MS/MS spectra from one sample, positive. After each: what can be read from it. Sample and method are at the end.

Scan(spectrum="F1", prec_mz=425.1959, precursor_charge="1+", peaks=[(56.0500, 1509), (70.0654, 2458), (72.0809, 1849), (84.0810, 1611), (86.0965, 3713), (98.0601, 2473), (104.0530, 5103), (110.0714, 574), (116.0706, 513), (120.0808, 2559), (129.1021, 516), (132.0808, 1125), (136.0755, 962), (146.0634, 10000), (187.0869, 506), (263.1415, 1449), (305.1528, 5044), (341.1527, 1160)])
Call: By mass alone: 120.0808 C8H10N+, 98.0601 C5H8NO+, 86.0965 C5H12N+, 72.0809 C4H10N+, 70.0654 C4H8N+. Ranked ion formulas (unconfirmed): C18H29N6O4S+ (100% of fragment height). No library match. Eluted at 2.8 min.

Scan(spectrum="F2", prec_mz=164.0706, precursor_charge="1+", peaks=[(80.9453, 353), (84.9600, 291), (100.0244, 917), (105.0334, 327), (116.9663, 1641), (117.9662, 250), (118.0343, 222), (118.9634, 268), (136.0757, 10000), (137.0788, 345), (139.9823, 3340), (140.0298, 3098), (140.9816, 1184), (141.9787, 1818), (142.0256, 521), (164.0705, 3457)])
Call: Mass differences fit CO to 136.0757. The ion is C9H10NO2+. Another ion of the same compound would help confirm this. Eluted at 2.8 min.

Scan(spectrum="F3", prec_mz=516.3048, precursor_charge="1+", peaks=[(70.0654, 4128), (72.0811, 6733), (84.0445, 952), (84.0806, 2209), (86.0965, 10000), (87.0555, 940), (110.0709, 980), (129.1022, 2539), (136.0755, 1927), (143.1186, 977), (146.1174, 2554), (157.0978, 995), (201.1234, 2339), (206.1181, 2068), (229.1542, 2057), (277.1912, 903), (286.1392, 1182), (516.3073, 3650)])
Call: C23H42N5O8+; most likely C23H41N5O8 as [M+H]+. No structure assigned. Eluted at 2.8 min.

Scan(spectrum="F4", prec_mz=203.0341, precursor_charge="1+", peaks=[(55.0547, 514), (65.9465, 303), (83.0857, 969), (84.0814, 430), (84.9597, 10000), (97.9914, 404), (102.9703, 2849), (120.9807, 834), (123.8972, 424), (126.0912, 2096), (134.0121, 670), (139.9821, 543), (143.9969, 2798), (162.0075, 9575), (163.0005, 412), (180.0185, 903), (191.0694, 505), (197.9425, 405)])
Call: Probably not a sample metabolite as such: calcium adduct ion, CaC5H11N2O4+. Eluted at 2.8 min.

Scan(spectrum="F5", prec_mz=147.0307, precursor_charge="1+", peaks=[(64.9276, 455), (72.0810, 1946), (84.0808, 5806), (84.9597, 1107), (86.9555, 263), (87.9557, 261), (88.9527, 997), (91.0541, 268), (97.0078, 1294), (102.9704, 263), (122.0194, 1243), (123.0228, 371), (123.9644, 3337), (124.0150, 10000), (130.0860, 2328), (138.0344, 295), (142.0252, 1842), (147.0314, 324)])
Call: No confident formula. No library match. Eluted at 2.8 min.

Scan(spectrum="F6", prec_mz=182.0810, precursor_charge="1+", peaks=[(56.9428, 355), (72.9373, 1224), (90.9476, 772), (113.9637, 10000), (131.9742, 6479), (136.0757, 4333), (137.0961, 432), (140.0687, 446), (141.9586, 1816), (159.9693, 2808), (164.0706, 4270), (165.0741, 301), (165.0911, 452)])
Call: Mass differences fit H2O to 164.0706, CH2O2 to 136.0757. Best ion formula, uncertain: C9H12NO3+. Much of the strong signal is not assigned to this ion. Eluted at 2.8 min.

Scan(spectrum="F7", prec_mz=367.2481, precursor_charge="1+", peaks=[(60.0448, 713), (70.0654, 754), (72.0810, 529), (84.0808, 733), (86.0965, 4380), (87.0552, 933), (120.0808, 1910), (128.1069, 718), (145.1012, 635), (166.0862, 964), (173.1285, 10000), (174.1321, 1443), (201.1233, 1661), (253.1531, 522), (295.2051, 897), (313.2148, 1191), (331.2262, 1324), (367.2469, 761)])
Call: Mass differences fit 2 H2O to 331.2262. By mass alone: 173.1285 C8H17N2O2+, 120.0808 C8H10N+, 87.0552 C3H7N2O+, 86.0965 C5H12N+, 70.0654 C4H8N+. No confident formula. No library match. Eluted at 2.9 min.

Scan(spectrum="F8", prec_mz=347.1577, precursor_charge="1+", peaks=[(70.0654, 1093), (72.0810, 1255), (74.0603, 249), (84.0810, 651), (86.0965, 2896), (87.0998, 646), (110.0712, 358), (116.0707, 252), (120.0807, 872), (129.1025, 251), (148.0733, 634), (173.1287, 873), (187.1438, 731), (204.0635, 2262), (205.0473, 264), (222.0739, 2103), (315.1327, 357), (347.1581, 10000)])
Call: Mass differences fit CH4O to 315.1327. By mass alone: 173.1287 C8H17N2O2+, 120.0807 C8H10N+, 86.0965 C5H12N+, 72.0810 C4H10N+, 70.0654 C4H8N+. No confident formula. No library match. Eluted at 2.9 min.

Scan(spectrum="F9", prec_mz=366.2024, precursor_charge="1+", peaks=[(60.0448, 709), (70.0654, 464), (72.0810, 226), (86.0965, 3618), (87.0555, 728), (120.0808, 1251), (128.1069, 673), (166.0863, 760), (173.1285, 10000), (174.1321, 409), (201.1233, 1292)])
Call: Peaks explained: 201.1233 C9H17N2O3+, 173.1285 C8H17N2O2+, 86.0965 C5H12N+. Tentatively Ser-Leu-Phe, CC(C)CC(NC(=O)C(N)CO)C(=O)NC(Cc1ccccc1)C(=O)O or a related isomer (C18H27N3O5, [M+H]+). Likely class: Polypeptides. Eluted at 2.9 min.
Ranked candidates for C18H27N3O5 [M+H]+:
- Ser-Leu-Phe, CC(C)CC(NC(=O)C(N)CO)C(=O)NC(Cc1ccccc1)C(=O)O: 0.26
- Ser-Ile-Phe, CCC(C)C(NC(=O)C(N)CO)C(=O)NC(Cc1ccccc1)C(=O)O: 0.07
- not listed: 0.67

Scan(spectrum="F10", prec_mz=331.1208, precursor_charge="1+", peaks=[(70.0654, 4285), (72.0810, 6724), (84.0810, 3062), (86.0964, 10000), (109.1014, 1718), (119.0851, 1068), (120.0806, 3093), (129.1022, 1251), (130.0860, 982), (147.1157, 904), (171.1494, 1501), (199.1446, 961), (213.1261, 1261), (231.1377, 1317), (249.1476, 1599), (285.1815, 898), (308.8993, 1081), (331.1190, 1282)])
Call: By mass alone: 120.0806 C8H10N+, 86.0964 C5H12N+, 84.0810 C5H10N+, 72.0810 C4H10N+, 70.0654 C4H8N+. No confident formula. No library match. Eluted at 2.9 min.

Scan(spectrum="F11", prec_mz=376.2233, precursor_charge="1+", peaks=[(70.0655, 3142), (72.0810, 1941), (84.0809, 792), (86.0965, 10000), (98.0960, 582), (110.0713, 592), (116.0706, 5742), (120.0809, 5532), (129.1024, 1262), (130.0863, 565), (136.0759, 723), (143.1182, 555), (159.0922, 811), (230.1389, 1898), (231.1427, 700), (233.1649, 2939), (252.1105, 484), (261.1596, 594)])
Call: Fragments: 120.0809 C8H10N+, 116.0706 C5H10NO2+, 86.0965 C5H12N+. Tentatively Leu-Phe-Pro, CC(C)CC(N)C(=O)NC(Cc1ccccc1)C(=O)N1CCCC1C(=O)O or a related isomer (C20H29N3O4, [M+H]+). Eluted at 2.9 min.
Ranked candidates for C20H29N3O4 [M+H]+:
- Leu-Phe-Pro, CC(C)CC(N)C(=O)NC(Cc1ccccc1)C(=O)N1CCCC1C(=O)O: 0.25
- Ile-Phe-Pro, CCC(C)C(N)C(=O)NC(Cc1ccccc1)C(=O)N1CCCC1C(=O)O: 0.09
- Phe-Leu-Pro, CC(C)CC(NC(=O)C(N)Cc1ccccc1)C(=O)N1CCCC1C(=O)O: 0.04
- Phe-Ile-Pro, CCC(C)C(NC(=O)C(N)Cc1ccccc1)C(=O)N1CCCC1C(=O)O: 0.04
- not listed: 0.58

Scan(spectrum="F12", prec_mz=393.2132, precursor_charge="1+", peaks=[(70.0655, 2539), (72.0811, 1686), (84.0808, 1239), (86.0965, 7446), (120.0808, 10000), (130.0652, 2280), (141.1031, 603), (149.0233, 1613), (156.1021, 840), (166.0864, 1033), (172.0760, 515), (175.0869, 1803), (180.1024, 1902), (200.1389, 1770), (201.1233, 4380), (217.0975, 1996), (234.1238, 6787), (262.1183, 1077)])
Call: Tentatively Asn-Phe-Leu, CC(C)CC(NC(=O)C(Cc1ccccc1)NC(=O)C(N)CC(N)=O)C(=O)O or a related isomer (C19H28N4O5, [M+H]+). Likely class: Polypeptides. Eluted at 2.9 min.
Ranked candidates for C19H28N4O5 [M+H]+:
- Asn-Phe-Leu, CC(C)CC(NC(=O)C(Cc1ccccc1)NC(=O)C(N)CC(N)=O)C(=O)O: 0.32
- Asn-Phe-Ile, CCC(C)C(NC(=O)C(Cc1ccccc1)NC(=O)C(N)CC(N)=O)C(=O)O: 0.09
- not listed: 0.59

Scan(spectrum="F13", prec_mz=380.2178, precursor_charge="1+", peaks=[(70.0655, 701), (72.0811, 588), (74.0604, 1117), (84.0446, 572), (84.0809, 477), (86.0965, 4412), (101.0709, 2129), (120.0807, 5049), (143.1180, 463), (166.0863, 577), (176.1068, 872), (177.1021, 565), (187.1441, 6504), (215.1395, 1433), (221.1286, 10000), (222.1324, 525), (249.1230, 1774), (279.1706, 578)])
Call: C19H30N3O5+; most likely C19H29N3O5 as [M+H]+. No structure assigned. Likely class: Polypeptides. Eluted at 2.9 min.
Ranked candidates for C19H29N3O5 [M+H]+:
- Thr-Phe-Ile, CCC(C)C(NC(=O)C(Cc1ccccc1)NC(=O)C(N)C(C)O)C(=O)O: 0.16
- Thr-Phe-Leu, CC(C)CC(NC(=O)C(Cc1ccccc1)NC(=O)C(N)C(C)O)C(=O)O: 0.05
- not listed: 0.79

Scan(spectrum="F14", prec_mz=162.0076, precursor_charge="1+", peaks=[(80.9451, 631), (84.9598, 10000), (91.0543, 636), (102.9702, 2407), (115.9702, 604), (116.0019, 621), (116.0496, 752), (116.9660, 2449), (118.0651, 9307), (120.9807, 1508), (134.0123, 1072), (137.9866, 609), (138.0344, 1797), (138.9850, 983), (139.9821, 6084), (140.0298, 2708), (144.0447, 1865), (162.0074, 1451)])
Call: Likely inorganic or metal-containing ion. Eluted at 2.9 min.

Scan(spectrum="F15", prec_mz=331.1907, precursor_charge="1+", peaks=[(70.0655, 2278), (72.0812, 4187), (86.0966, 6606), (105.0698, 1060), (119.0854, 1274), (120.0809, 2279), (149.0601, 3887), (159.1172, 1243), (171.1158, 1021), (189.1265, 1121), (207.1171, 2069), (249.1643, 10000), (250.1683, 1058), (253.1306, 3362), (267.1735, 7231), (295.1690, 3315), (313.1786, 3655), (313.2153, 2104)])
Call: Mass differences fit 2 H2O to 295.1690. By mass alone: 120.0809 C8H10N+, 119.0854 C9H11+, 86.0966 C5H12N+, 72.0812 C4H10N+, 70.0655 C4H8N+. No confident formula. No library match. Eluted at 2.9 min.

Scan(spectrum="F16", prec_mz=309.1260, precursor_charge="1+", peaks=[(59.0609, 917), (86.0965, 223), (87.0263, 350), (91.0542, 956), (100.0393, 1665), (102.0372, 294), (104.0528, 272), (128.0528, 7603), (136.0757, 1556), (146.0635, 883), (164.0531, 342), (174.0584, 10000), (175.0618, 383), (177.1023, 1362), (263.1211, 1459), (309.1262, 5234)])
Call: Mass differences fit CH2O2 to 263.1211. Likely benzylpenilloic acid, CC1(C)SC(CNC(=O)Cc2ccccc2)NC1C(=O)O (C15H20N2O3S, [M+H]+). Likely class: Carboxylic acids and derivatives. Eluted at 2.9 min.
Ranked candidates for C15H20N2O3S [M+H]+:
- benzylpenilloic acid, CC1(C)SC(CNC(=O)Cc2ccccc2)NC1C(=O)O: 0.78
- not listed: 0.22

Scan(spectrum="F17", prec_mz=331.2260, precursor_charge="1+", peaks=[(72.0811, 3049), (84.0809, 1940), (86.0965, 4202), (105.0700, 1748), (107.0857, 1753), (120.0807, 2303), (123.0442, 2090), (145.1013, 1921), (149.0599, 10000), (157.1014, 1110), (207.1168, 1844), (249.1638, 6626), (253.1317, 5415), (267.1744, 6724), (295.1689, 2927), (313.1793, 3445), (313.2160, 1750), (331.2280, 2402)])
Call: Mass differences fit H2O to 313.2160. By mass alone: 123.0442 C7H7O2+, 120.0807 C8H10N+, 86.0965 C5H12N+, 84.0809 C5H10N+, 72.0811 C4H10N+. No confident formula. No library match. Eluted at 2.9 min.

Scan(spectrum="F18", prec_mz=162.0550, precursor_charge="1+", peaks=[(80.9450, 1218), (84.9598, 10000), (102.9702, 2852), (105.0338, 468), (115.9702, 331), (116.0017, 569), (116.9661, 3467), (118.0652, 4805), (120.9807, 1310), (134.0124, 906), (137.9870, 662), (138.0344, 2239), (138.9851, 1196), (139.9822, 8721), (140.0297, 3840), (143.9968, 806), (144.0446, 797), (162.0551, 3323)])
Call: Probably not a sample metabolite as such: magnesium adduct ion, MgC3H12N3OS+. Eluted at 2.9 min.

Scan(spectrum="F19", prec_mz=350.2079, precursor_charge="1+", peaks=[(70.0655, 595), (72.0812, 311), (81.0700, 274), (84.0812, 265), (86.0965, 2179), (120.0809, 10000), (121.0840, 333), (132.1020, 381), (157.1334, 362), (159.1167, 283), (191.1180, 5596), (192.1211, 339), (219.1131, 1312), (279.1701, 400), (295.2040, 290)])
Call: Tentatively Ala-Phe-Ile, CCC(C)C(NC(=O)C(Cc1ccccc1)NC(=O)C(C)N)C(=O)O or a related isomer (C18H27N3O4, [M+H]+). Eluted at 3.0 min.
Ranked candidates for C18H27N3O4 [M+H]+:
- Ala-Phe-Leu, CC(C)CC(NC(=O)C(Cc1ccccc1)NC(=O)C(C)N)C(=O)O: 0.16
- Ala-Phe-Ile, CCC(C)C(NC(=O)C(Cc1ccccc1)NC(=O)C(C)N)C(=O)O: 0.12
- not listed: 0.72

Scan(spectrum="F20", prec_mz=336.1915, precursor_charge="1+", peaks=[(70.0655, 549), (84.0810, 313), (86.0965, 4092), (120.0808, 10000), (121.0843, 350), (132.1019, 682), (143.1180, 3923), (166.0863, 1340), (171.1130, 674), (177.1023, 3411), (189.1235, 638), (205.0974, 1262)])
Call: Tentatively Gly-Leu-Phe, CC(C)CC(NC(=O)CN)C(=O)NC(Cc1ccccc1)C(=O)O or a related isomer (C17H25N3O4, [M+H]+). Likely class: Carboxylic acids and derivatives. Eluted at 3.0 min.
Ranked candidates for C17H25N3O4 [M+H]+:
- Gly-Leu-Phe, CC(C)CC(NC(=O)CN)C(=O)NC(Cc1ccccc1)C(=O)O: 0.29
- Gly-Phe-Leu, CC(C)CC(NC(=O)C(Cc1ccccc1)NC(=O)CN)C(=O)O: 0.05
- Gly-Phe-Ile, CCC(C)C(NC(=O)C(Cc1ccccc1)NC(=O)CN)C(=O)O: 0.05
- Gly-Ile-Phe, CCC(C)C(NC(=O)CN)C(=O)NC(Cc1ccccc1)C(=O)O: 0.05
- not listed: 0.56

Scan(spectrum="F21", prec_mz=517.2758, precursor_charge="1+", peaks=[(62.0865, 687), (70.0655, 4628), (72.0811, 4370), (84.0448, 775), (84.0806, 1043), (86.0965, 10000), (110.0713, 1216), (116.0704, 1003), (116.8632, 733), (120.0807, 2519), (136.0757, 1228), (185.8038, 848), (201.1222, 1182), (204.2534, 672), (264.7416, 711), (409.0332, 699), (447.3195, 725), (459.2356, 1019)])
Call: By mass alone: 136.0757 C8H10NO+, 120.0807 C8H10N+, 86.0965 C5H12N+, 72.0811 C4H10N+, 70.0655 C4H8N+. No confident formula. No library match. Eluted at 3.0 min.

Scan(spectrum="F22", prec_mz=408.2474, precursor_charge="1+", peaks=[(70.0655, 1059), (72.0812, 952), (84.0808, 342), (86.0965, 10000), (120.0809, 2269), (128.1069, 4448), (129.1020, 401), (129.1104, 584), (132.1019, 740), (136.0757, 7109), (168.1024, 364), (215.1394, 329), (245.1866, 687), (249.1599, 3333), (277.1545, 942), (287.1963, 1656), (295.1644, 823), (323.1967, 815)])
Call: C21H34N3O5+; most likely C21H33N3O5 as [M+H]+. No structure assigned. This scan alone may not settle the call. Eluted at 3.0 min.

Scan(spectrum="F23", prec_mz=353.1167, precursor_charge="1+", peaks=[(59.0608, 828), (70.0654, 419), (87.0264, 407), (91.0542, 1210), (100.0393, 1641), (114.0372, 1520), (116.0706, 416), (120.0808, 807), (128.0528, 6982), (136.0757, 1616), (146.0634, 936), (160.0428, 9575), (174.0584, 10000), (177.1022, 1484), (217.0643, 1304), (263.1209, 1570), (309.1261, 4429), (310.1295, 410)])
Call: Mass differences fit CO2 to 309.1261. Assigned ions: 174.0584 C7H12NO2S+, 160.0428 C6H10NO2S+. [M+H]+ of C16H20N2O5S; best candidate, uncertain: Benzylpenicilloic acid, CC1(C)SC(C(NC(=O)Cc2ccccc2)C(=O)O)NC1C(=O)O. Likely class: Carboxylic acids and derivatives. Eluted at 3.0 min.
Ranked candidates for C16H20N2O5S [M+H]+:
- Benzylpenicilloic acid, CC1(C)SC(C(NC(=O)Cc2ccccc2)C(=O)O)NC1C(=O)O: 0.70
- CC1(C)C(C(=O)O)N2C(=O)C(NC(=O)Cc3ccccc3)C2[SH]1O: 0.07
- not listed: 0.23

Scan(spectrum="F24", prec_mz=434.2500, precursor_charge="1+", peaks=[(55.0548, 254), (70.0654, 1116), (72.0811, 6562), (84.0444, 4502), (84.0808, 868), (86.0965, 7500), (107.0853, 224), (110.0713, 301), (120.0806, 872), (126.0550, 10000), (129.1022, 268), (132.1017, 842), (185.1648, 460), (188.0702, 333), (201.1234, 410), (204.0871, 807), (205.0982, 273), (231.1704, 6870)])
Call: Mass differences fit C8H13NO5 to 231.1704. Fragments: 231.1704 C11H23N2O3+, 126.0550 C6H8NO2+, 86.0965 C5H12N+, 84.0444 C4H6NO+, 72.0811 C4H10N+, 70.0654 C4H8N+. C19H36N3O8+; most likely C19H35N3O8 as [M+H]+. No structure assigned. Eluted at 3.0 min.

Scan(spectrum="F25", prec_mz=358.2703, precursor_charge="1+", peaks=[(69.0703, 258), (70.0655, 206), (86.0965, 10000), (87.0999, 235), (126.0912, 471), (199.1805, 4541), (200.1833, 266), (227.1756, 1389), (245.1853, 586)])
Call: C18H36N3O4+; most likely C18H35N3O4 as [M+H]+. No structure assigned. Eluted at 3.0 min.
Ranked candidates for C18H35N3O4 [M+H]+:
- Leu-leu-leu, CC(C)CC(N)C(=O)NC(CC(C)C)C(=O)NC(CC(C)C)C(=O)O: 0.15
- Ile-Ile-Ile, CCC(C)C(N)C(=O)NC(C(=O)NC(C(=O)O)C(C)CC)C(C)CC: 0.04
- not listed: 0.81

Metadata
Sample origin: Rattus norvegicus
Mass spectrometer: maXis
Material: feces
Method: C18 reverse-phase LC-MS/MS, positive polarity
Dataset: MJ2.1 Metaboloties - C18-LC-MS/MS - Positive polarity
